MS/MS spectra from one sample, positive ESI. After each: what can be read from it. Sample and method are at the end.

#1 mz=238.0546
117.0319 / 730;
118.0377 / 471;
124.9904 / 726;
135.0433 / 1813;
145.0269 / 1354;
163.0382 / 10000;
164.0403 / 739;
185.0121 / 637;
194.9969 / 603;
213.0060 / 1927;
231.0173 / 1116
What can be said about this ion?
Likely calcium adduct ion: CaC7H18O4S+. Elutes at 118 s.

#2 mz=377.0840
145.0321 / 454;
146.0313 / 905;
163.0394 / 2137 C9H7O3+;
164.0402 / 953;
185.0147 / 793;
197.0408 / 698 C7H10NaO5+;
215.0531 / 2449;
273.0267 / 814;
331.0747 / 542;
359.0741 / 765 C16H16NaO8+;
377.0833 / 10000 precursor
Identity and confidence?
Tentatively Chlorogenic Acid, O=C(C=Cc1ccc(O)c(O)c1)OC1CC(O)(C(=O)O)CC(O)C1O (C16H18O9, [M+Na]+). Elutes at 122 s.
Chance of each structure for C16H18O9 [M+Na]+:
- Chlorogenic Acid, O=C(C=Cc1ccc(O)c(O)c1)OC1CC(O)(C(=O)O)CC(O)C1O: 0.54
- Cryptochlorogenic acid, O=C(C=Cc1ccc(O)c(O)c1)OC1C(O)CC(O)(C(=O)O)CC1O: 0.13
- 1-Caffeoylquinic acid, O=C(C=Cc1ccc(O)c(O)c1)OC1(C(=O)O)CC(O)C(O)C(O)C1: 0.05
- something else: 0.28

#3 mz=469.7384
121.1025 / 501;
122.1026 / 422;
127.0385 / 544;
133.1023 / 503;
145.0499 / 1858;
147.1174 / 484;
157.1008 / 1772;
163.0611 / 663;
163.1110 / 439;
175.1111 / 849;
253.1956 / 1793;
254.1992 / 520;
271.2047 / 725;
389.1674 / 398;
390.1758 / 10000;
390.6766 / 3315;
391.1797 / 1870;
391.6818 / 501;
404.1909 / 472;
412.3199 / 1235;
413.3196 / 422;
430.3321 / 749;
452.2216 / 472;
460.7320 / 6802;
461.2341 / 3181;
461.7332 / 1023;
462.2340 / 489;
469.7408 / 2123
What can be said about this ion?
By mass alone: 157.1008 C12H13+, 133.1023 C10H13+. Elutes at 168 s.

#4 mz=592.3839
121.1000 / 402 C9H13+;
131.0849 / 471 C10H11+;
149.0953 / 515 C10H13O+;
157.1017 / 739 C12H13+;
159.1169 / 419 C12H15+;
253.1945 / 4885 C19H25+;
254.1975 / 917;
271.2045 / 1403 C19H27O+;
433.2574 / 829 C25H37O6+;
434.2633 / 449;
545.3424 / 443 C32H49O7+;
574.3732 / 10000 C33H52NO7+;
575.3753 / 3328;
576.3790 / 1012;
592.3817 / 1924 precursor
Annotation?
Likely formula C33H53NO8 ([M+H]+, ion C33H54NO8+). Class: Steroids and steroid derivatives. Elutes at 169 s.

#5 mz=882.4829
129.0541 / 382 C6H9O3+;
151.1095 / 227;
213.1642 / 179 C16H21+;
251.1811 / 172 C19H23+;
267.1735 / 259 C19H23O+;
357.2577 / 164 C27H33+;
394.3090 / 242 C27H40NO+;
410.3059 / 275 C27H40NO2+;
428.3171 / 258 C27H42NO3+;
848.4883 / 232;
864.4771 / 322 C45H70NO15+;
866.4771 / 319;
867.4987 / 178;
882.4833 / 10000 precursor
Best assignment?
Best ion formula, uncertain: C45H72NO16+. Elutes at 183 s.

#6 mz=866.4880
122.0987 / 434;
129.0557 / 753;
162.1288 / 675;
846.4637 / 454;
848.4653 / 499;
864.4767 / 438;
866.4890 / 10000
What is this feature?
Best ion formula, uncertain: C45H72NO15+. Elutes at 186 s.

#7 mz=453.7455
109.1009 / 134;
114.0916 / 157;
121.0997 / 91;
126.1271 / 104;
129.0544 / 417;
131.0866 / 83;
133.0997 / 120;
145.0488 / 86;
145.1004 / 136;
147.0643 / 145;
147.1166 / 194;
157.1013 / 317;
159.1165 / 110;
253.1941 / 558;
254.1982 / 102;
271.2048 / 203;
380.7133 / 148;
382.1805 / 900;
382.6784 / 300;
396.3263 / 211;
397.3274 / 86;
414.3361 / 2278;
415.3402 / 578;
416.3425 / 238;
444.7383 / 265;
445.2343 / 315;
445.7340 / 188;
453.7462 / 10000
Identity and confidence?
By mass alone: 157.1013 C12H13+, 147.1166 C11H15+, 109.1009 C8H13+. Elutes at 202 s.

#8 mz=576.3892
107.0850 / 64 C8H11+;
114.0915 / 161 C6H12NO+;
121.1013 / 98 C9H13+;
126.1271 / 59 C8H16N+;
127.0369 / 65;
131.0860 / 74 C10H11+;
133.1008 / 75 C10H13+;
145.0492 / 69 C6H9O4+;
145.1006 / 54 C11H13+;
147.1169 / 98 C11H15+;
157.1008 / 237 C12H13+;
159.1145 / 68;
171.1159 / 57 C13H15+;
197.1318 / 56 C15H17+;
211.1482 / 59 C16H19+;
253.1953 / 1165 C19H25+;
254.1973 / 181;
271.2045 / 254 C19H27O+;
272.2075 / 62;
396.3249 / 75 C27H42NO+;
414.3338 / 60;
433.2556 / 96 C25H37O6+;
558.3782 / 557 C33H52NO6+;
559.3793 / 202;
560.3766 / 71;
574.3717 / 65;
576.3901 / 10000 precursor
Annotation?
Tentatively 3beta-{O-glucopyranosyloxy}-22alphaN-spirosol-5-ene, CC1CCC2(NC1)OC1CC3C4CC=C5CC(OC6OC(CO)C(O)C(O)C6O)CCC5(C)C4CCC3(C)C1C2C or a related isomer (C33H53NO7, [M+H]+). Class: Steroids and steroid derivatives. Elutes at 202 s.
Chance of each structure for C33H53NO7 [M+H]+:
- 3beta-{O-glucopyranosyloxy}-22alphaN-spirosol-5-ene, CC1CCC2(NC1)OC1CC3C4CC=C5CC(OC6OC(CO)C(O)C(O)C6O)CCC5(C)C4CCC3(C)C1C2C: 0.56
- something else: 0.44

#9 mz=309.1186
97.0274 / 1312 C5H5O2+;
99.0459 / 973;
103.0387 / 720 C4H7O3+;
109.0295 / 963 C6H5O2+;
111.0434 / 2847 C6H7O2+;
127.0376 / 922 C6H7O3+;
128.0436 / 517;
129.0550 / 10000 C6H9O3+;
130.0590 / 679;
139.0402 / 963 C7H7O3+;
140.0440 / 486;
145.0494 / 2396 C6H9O4+;
146.0530 / 598;
147.0646 / 4888 C6H11O4+;
148.0681 / 958;
158.9958 / 699;
161.1268 / 532;
169.0503 / 1135 C8H9O4+;
171.0683 / 1353;
199.0596 / 704 C9H11O5+;
201.0110 / 917;
213.0056 / 760;
225.0767 / 720 C11H13O5+;
231.0152 / 643;
237.0275 / 669;
255.0848 / 663 C12H15O6+;
261.0281 / 780;
279.0361 / 512
Annotation?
Best ion formula, uncertain: C12H21O9+. Elutes at 203 s.
Chance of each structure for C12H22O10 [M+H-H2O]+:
- Neohesperidose, CC1OC(OC2C(O)OC(CO)C(O)C2O)C(O)C(O)C1O: 0.20
- something else: 0.80

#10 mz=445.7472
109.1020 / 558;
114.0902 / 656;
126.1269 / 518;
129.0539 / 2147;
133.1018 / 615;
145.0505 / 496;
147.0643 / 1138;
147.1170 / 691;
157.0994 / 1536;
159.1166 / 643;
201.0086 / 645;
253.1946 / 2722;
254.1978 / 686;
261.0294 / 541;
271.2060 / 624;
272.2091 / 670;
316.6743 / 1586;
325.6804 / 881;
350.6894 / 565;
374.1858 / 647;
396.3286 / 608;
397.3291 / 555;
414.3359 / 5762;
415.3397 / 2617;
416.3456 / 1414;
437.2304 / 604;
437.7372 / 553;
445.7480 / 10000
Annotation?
By mass alone: 159.1166 C12H15+, 147.1170 C11H15+, 133.1018 C10H13+, 126.1269 C8H16N+, 109.1020 C8H13+. Elutes at 206 s.

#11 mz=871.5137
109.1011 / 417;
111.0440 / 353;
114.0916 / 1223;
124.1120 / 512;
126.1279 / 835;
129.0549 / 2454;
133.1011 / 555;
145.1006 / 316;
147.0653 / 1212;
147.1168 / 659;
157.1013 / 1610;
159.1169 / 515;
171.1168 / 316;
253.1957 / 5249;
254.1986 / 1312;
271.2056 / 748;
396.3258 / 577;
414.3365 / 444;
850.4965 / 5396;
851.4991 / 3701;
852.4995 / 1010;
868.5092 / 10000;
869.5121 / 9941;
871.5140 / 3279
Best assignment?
By mass alone: 159.1169 C12H15+, 157.1013 C12H13+, 147.1168 C11H15+, 133.1011 C10H13+, 126.1279 C8H16N+, 124.1120 C8H14N+. Elutes at 208 s.

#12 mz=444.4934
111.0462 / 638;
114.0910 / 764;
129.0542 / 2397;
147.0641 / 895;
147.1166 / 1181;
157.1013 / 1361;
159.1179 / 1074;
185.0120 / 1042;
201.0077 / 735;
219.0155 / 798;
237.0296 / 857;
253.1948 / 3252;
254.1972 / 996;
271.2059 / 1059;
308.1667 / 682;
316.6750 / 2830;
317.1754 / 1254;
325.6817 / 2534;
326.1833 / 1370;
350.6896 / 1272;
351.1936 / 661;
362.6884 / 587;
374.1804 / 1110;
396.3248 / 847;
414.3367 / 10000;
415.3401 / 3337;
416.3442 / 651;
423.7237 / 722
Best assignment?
By mass alone: 159.1179 C12H15+, 157.1013 C12H13+, 147.1166 C11H15+. Elutes at 208 s.

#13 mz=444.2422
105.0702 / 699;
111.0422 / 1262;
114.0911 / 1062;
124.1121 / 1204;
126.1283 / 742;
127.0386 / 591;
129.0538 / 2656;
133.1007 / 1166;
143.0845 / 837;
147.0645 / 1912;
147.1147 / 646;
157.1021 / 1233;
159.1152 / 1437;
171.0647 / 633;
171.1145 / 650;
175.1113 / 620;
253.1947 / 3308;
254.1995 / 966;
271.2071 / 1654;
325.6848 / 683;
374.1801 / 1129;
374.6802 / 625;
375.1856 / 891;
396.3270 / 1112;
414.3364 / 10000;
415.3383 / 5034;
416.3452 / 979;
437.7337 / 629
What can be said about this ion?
By mass alone: 157.1021 C12H13+, 126.1283 C8H16N+, 124.1121 C8H14N+, 105.0702 C8H9+. Elutes at 210 s.

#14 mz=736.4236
114.0934 / 1141;
121.1033 / 512;
129.0542 / 786 C6H9O3+;
133.1021 / 620 C10H13+;
147.1164 / 1205 C11H15+;
157.1015 / 1454 C12H13+;
159.1158 / 532 C12H15+;
253.1962 / 2976 C19H25+;
271.2061 / 610 C19H27O+;
396.3305 / 834;
414.3366 / 1268 C27H44NO2+;
718.4218 / 761;
720.4186 / 742;
736.4238 / 10000 precursor
Identity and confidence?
Likely formula C39H61NO12 ([M+H]+, ion C39H62NO12+). Class: Steroids and steroid derivatives. Elutes at 213 s.

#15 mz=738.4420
97.0305 / 177;
109.1000 / 298 C8H13+;
114.0918 / 452 C6H12NO+;
126.1293 / 204;
127.0382 / 456 C6H7O3+;
127.1109 / 297 C8H15O+;
131.0845 / 416 C10H11+;
143.0838 / 228;
145.0474 / 547;
147.1171 / 300 C11H15+;
157.1012 / 417 C12H13+;
159.1161 / 275 C12H15+;
161.1330 / 170 C12H17+;
171.1170 / 266 C13H15+;
197.1278 / 257;
213.1600 / 391;
253.1950 / 2532 C19H25+;
254.1980 / 538;
271.2049 / 688 C19H27O+;
272.2027 / 167 C18H26NO+;
379.2989 / 175 C27H39O+;
396.3266 / 411 C27H42NO+;
414.3367 / 481 C27H44NO2+;
720.4300 / 1461 C39H62NO11+;
721.4347 / 542;
722.4333 / 195;
736.4218 / 258;
738.4414 / 10000 precursor
Best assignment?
Tentatively CC1CCC2(NC1)OC1CC3C4CC=C5CC(OC6OC(CO)C(O)C(OC7OC(CO)C(O)C(O)C7O)C6O)CCC5(C)C4CCC3(C)C1C2C or a related isomer (C39H63NO12, [M+H]+). Class: Steroids and steroid derivatives. Elutes at 215 s.
Chance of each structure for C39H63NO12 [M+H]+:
- CC1CCC2(NC1)OC1CC3C4CC=C5CC(OC6OC(CO)C(O)C(OC7OC(CO)C(O)C(O)C7O)C6O)CCC5(C)C4CCC3(C)C1C2C: 0.21
- CC1CCC2(NC1)OC1CC3C4CC=C5CC(OC6OC(CO)C(OC7OC(CO)C(O)C(O)C7O)C(O)C6O)CCC5(C)C4CCC3(C)C1C2C (in silico): 0.07
- something else: 0.72

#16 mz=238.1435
109.0638 / 772 C7H9O+;
119.0858 / 496 C9H11+;
136.1111 / 1642 C9H14N+;
137.0950 / 554 C9H13O+;
148.0770 / 510;
150.1268 / 427 C10H16N+;
178.1225 / 10000 C11H16NO+;
179.1252 / 1704;
180.1281 / 308;
238.1429 / 2471 precursor
Identity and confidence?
Likely formula C13H19NO3 ([M+H]+, ion C13H20NO3+). Elutes at 260 s.

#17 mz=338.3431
95.0850 / 2241 C7H11+;
97.0644 / 1720 C6H9O+;
97.1002 / 3101 C7H13+;
100.0757 / 1979 C5H10NO+;
107.0850 / 3228 C8H11+;
109.1010 / 2137 C8H13+;
111.0810 / 4414 C7H11O+;
111.1164 / 2925 C8H15+;
114.0914 / 3523 C6H12NO+;
121.1013 / 3132 C9H13+;
123.1171 / 1619 C9H15+;
125.0955 / 2820 C8H13O+;
128.1061 / 2368 C7H14NO+;
135.1163 / 5894 C10H15+;
139.1116 / 2406 C9H15O+;
142.1233 / 3113 C8H16NO+;
149.1310 / 4685;
153.1274 / 1807 C10H17O+;
156.1380 / 1855 C9H18NO+;
163.1487 / 1725 C12H19+;
167.1414 / 1589;
177.1627 / 2241 C13H21+;
191.1792 / 1737;
212.2013 / 2023 C13H26NO+;
240.2321 / 1362 C15H30NO+;
303.3035 / 6265 C22H39+;
321.3152 / 4292 C22H41O+;
338.3413 / 10000 precursor
What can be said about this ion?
Likely the lipid FA 22:1 amide (C22H43NO, [M+H]+). Elutes at 516 s.

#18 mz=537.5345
281.2940 / 2157 C18H37N2+;
282.2778 / 10000 C18H36NO+;
283.2826 / 1581;
284.2851 / 449;
299.3047 / 3496 C18H39N2O+;
300.3093 / 1722;
327.3402 / 475;
537.5313 / 544 precursor
What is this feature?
Tentatively N-[2-(hexadecanoylamino)ethyl]hexadecanamide, CCCCCCCCCCCCCCCC(=O)NCCNC(=O)CCCCCCCCCCCCCCC or a related isomer (C34H68N2O2, [M+H]+). Class: Fatty Acyls. Elutes at 538 s.
Chance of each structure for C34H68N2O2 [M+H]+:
- N-[2-(hexadecanoylamino)ethyl]hexadecanamide, CCCCCCCCCCCCCCCC(=O)NCCNC(=O)CCCCCCCCCCCCCCC: 0.68
- something else: 0.32

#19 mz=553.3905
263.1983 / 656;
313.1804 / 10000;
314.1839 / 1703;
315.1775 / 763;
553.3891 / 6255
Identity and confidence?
Likely formula C30H58O5S ([M+Na]+, ion C30H58NaO5S+). Elutes at 560 s.
Chance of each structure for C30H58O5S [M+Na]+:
- Didodecyl 3,3'-sulphinylbispropionate, CCCCCCCCCCCCOC(=O)CC[S+]([O-])CCC(=O)OCCCCCCCCCCCC: 0.37
- something else: 0.63

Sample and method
Sample origin: Solanum umbelliferum
Instrument: maXis
Preparation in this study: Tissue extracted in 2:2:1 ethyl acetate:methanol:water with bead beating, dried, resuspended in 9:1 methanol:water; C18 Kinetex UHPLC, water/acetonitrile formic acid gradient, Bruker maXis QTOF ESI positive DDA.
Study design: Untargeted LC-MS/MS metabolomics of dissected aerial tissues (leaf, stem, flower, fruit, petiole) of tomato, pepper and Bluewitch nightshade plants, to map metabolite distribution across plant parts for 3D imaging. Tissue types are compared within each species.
Run details: method: maXis QTOF, C18, positive mode; material: leaf
Project: 3D Nightshade MaXis
Tags: Plant, Metabolomics, Untargeted Metabolomics, Nightshade
